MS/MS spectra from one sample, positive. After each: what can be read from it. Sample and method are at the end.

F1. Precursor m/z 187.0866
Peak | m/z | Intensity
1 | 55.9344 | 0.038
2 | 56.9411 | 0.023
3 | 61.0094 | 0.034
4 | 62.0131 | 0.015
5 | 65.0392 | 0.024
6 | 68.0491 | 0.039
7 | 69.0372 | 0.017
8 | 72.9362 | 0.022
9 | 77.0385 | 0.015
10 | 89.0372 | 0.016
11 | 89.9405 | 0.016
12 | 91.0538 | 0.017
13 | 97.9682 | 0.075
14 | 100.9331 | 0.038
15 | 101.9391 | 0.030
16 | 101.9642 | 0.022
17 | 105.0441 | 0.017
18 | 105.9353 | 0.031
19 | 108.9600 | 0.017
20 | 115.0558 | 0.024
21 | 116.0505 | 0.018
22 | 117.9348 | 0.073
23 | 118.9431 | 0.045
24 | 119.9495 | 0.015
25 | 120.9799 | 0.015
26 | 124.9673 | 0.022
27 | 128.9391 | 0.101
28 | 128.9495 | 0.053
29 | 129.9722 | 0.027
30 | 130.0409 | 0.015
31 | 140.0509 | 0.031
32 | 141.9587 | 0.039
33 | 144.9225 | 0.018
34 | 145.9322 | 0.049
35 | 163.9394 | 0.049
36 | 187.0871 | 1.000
By mass alone: 91.0538 C7H7+, 77.0385 C6H5+, 68.0491 C4H6N+, 65.0392 C5H5+. Possible markers: 91.0538 (benzyl or tropylium). No confident formula. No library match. Retention 1690 s.

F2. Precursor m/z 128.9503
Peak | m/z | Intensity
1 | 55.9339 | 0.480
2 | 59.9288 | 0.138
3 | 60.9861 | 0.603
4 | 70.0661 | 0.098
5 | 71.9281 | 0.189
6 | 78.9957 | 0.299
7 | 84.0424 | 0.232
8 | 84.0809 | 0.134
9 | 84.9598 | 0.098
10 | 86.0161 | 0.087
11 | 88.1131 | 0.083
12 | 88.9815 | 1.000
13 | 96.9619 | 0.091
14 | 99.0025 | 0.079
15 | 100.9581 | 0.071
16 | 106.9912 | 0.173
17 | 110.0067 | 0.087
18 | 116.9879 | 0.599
Reads as inorganic or metal-containing ion. Estimated probability 0.80. Retention 1682 s.

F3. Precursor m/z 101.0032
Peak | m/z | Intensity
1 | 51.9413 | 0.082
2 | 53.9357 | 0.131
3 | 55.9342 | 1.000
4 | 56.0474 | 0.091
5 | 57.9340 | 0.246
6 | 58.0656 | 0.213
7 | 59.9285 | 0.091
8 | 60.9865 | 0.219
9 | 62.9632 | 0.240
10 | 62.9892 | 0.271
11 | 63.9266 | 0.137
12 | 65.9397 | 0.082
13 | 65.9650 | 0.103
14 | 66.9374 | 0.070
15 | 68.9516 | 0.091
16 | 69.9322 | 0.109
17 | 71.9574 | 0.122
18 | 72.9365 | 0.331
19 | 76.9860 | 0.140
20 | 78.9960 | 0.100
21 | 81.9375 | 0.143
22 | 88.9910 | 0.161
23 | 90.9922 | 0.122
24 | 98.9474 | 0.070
Reads as inorganic or metal-containing ion. Estimated probability 0.80. Retention 1665 s.

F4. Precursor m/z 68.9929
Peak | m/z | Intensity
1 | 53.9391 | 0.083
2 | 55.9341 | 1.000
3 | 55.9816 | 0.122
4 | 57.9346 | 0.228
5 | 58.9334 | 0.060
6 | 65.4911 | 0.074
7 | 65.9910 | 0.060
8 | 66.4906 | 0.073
Reads as inorganic or metal-containing ion. Estimated probability 0.80. Retention 1660 s.

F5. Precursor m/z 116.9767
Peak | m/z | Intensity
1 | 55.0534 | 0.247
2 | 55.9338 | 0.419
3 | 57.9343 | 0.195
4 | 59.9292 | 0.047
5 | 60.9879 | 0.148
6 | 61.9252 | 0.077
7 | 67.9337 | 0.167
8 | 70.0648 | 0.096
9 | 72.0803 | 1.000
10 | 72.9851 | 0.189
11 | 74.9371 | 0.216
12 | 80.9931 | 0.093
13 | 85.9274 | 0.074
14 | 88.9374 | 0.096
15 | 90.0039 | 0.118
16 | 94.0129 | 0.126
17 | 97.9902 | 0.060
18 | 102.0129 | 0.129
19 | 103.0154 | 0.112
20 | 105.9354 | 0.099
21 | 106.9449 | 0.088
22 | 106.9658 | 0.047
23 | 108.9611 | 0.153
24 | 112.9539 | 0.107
Reads as inorganic or metal-containing ion. This scan alone may not settle the call. Estimated probability 0.78. Retention 1661 s.

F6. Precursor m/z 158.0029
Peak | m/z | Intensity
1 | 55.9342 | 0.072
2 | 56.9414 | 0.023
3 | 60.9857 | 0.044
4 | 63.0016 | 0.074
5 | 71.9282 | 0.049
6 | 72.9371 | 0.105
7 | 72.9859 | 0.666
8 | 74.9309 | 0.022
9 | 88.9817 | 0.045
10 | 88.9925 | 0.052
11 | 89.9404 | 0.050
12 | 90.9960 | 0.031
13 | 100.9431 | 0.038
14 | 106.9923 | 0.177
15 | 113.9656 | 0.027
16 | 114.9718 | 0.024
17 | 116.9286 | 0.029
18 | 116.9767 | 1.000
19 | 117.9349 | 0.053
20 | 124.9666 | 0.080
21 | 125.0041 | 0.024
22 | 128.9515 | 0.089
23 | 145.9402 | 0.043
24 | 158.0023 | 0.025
Reads as inorganic or metal-containing ion. Estimated probability 0.80. Retention 1662 s.

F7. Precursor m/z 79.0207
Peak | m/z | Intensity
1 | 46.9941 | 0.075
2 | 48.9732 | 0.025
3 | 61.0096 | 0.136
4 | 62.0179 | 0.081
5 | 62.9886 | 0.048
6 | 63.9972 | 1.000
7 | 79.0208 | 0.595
Likely Dimethyl sulfoxide, C[S+](C)[O-] (C2H6OS, [M+H]+). Estimated probability 0.78. Retention 1684 s.
Structure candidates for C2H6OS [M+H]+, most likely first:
0.78 Dimethyl sulfoxide, C[S+](C)[O-]
0.22 something else

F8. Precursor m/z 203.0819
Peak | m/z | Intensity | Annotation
1 | 57.0690 | 0.033 | 
2 | 60.9856 | 0.040 | 
3 | 65.0258 | 0.023 | 
4 | 65.0369 | 0.052 | 
5 | 70.9780 | 0.040 | 
6 | 77.0042 | 0.023 | 
7 | 77.0381 | 0.158 | C6H5+
8 | 78.9969 | 0.033 | 
9 | 82.0133 | 0.041 | 
10 | 82.0278 | 0.039 | 
11 | 84.9592 | 0.075 | 
12 | 88.9921 | 0.026 | 
13 | 90.0354 | 0.027 | 
14 | 91.0540 | 0.035 | 
15 | 113.9248 | 0.028 | 
16 | 116.9876 | 0.029 | 
17 | 118.9845 | 0.040 | 
18 | 122.0700 | 0.043 | 
19 | 123.0044 | 0.031 | 
20 | 130.0324 | 0.036 | 
21 | 130.0670 | 0.032 | 
22 | 132.9886 | 0.046 | 
23 | 133.9481 | 0.044 | 
24 | 140.0710 | 0.028 | 
25 | 145.0373 | 0.040 | 
26 | 157.0780 | 0.052 | 
27 | 158.0780 | 0.025 | 
28 | 162.9739 | 0.057 | 
29 | 162.9865 | 0.038 | 
30 | 163.0506 | 0.036 | 
31 | 166.9584 | 0.027 | 
32 | 167.0613 | 0.028 | 
33 | 184.0601 | 0.029 | 
34 | 185.0713 | 1.000 | C11H9N2O+ (loss of H2O)
35 | 186.0757 | 0.096 | 
36 | 203.0830 | 0.448 | C11H11N2O2+ precursor
Tentatively Vasicinone, O=c1c2ccccc2nc2n1CCC2O (C11H10N2O2, [M+H]+). Estimated probability 0.61. Retention 1692 s.
Structure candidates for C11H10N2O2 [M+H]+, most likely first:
0.61 Vasicinone, O=c1c2ccccc2nc2n1CCC2O
0.39 something else

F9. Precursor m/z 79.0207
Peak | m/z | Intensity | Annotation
1 | 46.9940 | 0.077 | 
2 | 48.9737 | 0.031 | 
3 | 61.0100 | 0.126 | C2H5S+ (loss of H2O)
4 | 62.0181 | 0.082 | 
5 | 62.9907 | 0.032 | 
6 | 63.9973 | 1.000 | 
7 | 79.0208 | 0.647 | C2H7OS+ precursor
Likely Dimethyl sulfoxide, C[S+](C)[O-] (C2H6OS, [M+H]+). Estimated probability 0.78. Retention 1684 s.
Structure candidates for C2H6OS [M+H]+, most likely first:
0.78 Dimethyl sulfoxide, C[S+](C)[O-]
0.22 something else

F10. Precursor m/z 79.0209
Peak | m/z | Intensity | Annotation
1 | 46.9942 | 0.036 | 
2 | 48.9736 | 0.041 | HOS+ (loss of C2H6)
3 | 61.0103 | 0.108 | C2H5S+ (loss of H2O)
4 | 62.0174 | 0.089 | 
5 | 62.9893 | 0.032 | 
6 | 63.9973 | 1.000 | 
7 | 65.4790 | 0.024 | 
8 | 79.0207 | 0.654 | C2H7OS+ precursor
Likely Dimethyl sulfoxide, C[S+](C)[O-] (C2H6OS, [M+H]+). Estimated probability 0.78. Retention 1671 s.
Structure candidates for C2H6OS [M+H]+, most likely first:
0.78 Dimethyl sulfoxide, C[S+](C)[O-]
0.22 something else

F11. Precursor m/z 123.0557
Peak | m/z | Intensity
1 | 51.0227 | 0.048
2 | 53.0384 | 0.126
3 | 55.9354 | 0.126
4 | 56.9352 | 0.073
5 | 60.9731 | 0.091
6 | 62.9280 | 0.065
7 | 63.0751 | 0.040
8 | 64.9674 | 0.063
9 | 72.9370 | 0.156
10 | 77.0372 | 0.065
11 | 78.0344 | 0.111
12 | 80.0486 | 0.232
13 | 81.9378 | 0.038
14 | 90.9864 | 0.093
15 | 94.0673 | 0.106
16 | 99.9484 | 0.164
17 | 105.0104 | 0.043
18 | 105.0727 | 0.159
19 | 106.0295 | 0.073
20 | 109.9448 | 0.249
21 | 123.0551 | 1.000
Composition C6H7N2O+; not identified further. This scan alone may not settle the call. Retention 1687 s.

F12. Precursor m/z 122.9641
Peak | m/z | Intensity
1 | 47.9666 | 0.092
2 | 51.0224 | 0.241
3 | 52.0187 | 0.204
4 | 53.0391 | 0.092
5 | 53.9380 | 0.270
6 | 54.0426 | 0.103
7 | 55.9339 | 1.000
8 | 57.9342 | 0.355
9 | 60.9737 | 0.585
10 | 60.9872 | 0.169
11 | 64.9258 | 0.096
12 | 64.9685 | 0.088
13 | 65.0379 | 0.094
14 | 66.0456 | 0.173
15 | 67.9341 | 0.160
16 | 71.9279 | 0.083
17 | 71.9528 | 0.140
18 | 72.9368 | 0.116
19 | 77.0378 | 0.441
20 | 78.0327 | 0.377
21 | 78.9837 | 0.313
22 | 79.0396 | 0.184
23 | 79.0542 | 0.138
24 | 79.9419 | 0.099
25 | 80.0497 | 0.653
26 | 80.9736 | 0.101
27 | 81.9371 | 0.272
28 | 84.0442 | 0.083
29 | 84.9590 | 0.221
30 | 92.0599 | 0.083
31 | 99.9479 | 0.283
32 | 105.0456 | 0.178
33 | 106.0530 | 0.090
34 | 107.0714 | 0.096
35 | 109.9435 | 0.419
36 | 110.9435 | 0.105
Reads as inorganic or metal-containing ion. Estimated probability 0.80. Retention 1673 s.

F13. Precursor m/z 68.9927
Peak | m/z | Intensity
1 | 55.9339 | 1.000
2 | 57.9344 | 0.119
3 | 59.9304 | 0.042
Reads as inorganic or metal-containing ion. Estimated probability 0.80. Retention 1661 s.

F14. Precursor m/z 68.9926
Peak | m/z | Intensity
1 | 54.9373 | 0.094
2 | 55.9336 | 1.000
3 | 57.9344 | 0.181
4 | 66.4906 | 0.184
Reads as inorganic or metal-containing ion. Estimated probability 0.80. Retention 1661 s.

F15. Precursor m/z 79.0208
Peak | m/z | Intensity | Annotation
1 | 45.9863 | 0.043 | 
2 | 46.9936 | 0.112 | 
3 | 47.9656 | 0.036 | 
4 | 48.9733 | 0.066 | 
5 | 49.9725 | 0.043 | 
6 | 55.9341 | 0.022 | 
7 | 61.0100 | 0.187 | C2H5S+ (loss of H2O)
8 | 62.0190 | 0.089 | 
9 | 62.9894 | 0.141 | CH3OS+ (loss of CH4)
10 | 63.9968 | 1.000 | 
11 | 64.5410 | 0.030 | 
12 | 66.4907 | 0.034 | 
13 | 76.4957 | 0.037 | 
14 | 79.0208 | 0.385 | C2H7OS+ precursor
Best ion formula, uncertain: C2H7OS+. This scan alone may not settle the call. Estimated probability 0.89. Retention 1660 s.
Structure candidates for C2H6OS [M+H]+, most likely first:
0.15 Dimethyl sulfoxide, C[S+](C)[O-]
0.06 2-Mercaptoethanol, OCCS
0.04 methylsulfanyloxymethane, COSC
0.03 C=S(C)O
0.03 1-sulfanylethanol, CC(O)S
0.69 something else

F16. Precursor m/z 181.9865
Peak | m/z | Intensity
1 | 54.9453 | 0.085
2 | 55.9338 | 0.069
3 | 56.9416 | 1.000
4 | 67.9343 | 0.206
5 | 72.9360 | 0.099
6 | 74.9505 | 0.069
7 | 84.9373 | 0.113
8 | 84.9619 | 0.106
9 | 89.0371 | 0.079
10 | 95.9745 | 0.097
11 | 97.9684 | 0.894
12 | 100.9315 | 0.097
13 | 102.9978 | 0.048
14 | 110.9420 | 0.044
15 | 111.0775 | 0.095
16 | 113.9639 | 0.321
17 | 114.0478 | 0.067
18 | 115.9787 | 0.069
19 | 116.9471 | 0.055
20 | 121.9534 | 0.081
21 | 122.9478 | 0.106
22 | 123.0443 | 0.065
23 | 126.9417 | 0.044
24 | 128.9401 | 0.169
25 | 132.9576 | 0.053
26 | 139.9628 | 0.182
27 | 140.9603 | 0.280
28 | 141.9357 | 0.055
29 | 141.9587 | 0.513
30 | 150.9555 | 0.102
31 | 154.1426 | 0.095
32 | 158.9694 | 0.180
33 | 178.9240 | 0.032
Reads as inorganic or metal-containing ion. Estimated probability 0.80. Retention 1677 s.

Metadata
Sample origin: Pseudomonas aeruginosa
Mass spectrometer: timsTOF Pro
Sample: time: grown to OD600 about 2; extract: methanol; material: bacterial cell pellet; method: reversed-phase C18 LC-MS, ESI positive, timsTOF Pro; medium: LB medium; strain: isolate Psae1837
Project: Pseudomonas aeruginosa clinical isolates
Tags: Pseudomonas aeruginosa
Accession: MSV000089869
